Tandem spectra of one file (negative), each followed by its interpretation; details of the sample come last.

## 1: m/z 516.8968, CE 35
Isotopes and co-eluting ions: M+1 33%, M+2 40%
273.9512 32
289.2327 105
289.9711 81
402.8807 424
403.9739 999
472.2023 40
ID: Likely inorganic or metal-containing ion. Observed at 10.3 min.

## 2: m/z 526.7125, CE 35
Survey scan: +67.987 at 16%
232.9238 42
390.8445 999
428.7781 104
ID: Likely inorganic or metal-containing ion. Observed at 10.7 min.

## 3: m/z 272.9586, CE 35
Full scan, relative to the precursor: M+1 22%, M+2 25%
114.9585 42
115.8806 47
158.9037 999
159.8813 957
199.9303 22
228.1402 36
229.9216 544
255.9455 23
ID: Likely inorganic or metal-containing ion. Observed at 10.5 min.

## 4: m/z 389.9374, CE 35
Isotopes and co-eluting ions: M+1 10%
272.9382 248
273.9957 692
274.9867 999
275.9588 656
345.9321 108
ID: Likely inorganic or metal-containing ion. Observed at 10.2 min.

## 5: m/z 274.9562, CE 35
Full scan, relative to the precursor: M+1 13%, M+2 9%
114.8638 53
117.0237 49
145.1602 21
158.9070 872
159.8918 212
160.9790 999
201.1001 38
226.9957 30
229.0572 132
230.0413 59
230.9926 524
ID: Likely inorganic or metal-containing ion. This scan alone may not settle the call. Observed at 10.4 min.

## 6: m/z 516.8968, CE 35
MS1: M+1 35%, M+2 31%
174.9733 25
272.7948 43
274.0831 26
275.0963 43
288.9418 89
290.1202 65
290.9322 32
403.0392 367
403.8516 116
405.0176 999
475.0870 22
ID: Likely inorganic or metal-containing ion. This scan alone may not settle the call. Observed at 10.3 min.

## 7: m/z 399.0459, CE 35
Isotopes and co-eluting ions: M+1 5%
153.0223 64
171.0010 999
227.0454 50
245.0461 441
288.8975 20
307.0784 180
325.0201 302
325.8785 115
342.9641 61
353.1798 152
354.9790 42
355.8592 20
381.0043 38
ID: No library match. Ranked ion formulas (unconfirmed): C12H20N2O7PS2- 0.16; C11H16N2O12P- 0.16. Observed at 10.5 min.

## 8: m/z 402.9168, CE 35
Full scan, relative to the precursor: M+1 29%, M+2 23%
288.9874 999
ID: Likely inorganic or metal-containing ion. Observed at 10.1 min.

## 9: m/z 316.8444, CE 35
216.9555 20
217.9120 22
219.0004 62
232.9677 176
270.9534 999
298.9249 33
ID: Likely inorganic or metal-containing ion. Observed at 10.6 min.

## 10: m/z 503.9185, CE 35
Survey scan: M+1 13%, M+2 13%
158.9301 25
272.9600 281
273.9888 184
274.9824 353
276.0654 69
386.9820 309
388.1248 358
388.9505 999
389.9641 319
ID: Likely inorganic or metal-containing ion. Observed at 9.9 min.

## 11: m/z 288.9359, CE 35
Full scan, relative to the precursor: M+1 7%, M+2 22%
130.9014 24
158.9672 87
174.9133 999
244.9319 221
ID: Likely inorganic or metal-containing ion. Observed at 10.3 min.

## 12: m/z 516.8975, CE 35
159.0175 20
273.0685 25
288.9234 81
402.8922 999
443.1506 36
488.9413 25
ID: Likely inorganic or metal-containing ion. The spectrum may be mixed. Observed at 10.0 min.

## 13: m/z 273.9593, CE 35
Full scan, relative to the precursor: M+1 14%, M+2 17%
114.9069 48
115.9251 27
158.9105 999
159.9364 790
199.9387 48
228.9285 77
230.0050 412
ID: Likely inorganic or metal-containing ion. This scan alone may not settle the call. Observed at 9.9 min.

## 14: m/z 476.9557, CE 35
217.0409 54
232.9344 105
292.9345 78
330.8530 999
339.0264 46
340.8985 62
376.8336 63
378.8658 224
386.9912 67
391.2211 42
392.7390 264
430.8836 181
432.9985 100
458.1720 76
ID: Likely inorganic or metal-containing ion. Observed at 10.6 min.

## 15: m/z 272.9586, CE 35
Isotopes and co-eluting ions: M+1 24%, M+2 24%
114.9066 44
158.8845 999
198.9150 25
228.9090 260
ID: Likely inorganic or metal-containing ion. Observed at 10.4 min.

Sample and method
Listed for the study as a whole: Petroselinum crispum, blank sample
MS platform: LTQ-FT (Thermo Fisher Scientific)
Sample: treatment: cultivation shelf grown; tissue: root; cultivar: Paramount
Dataset: LC-MS analysis of parsley
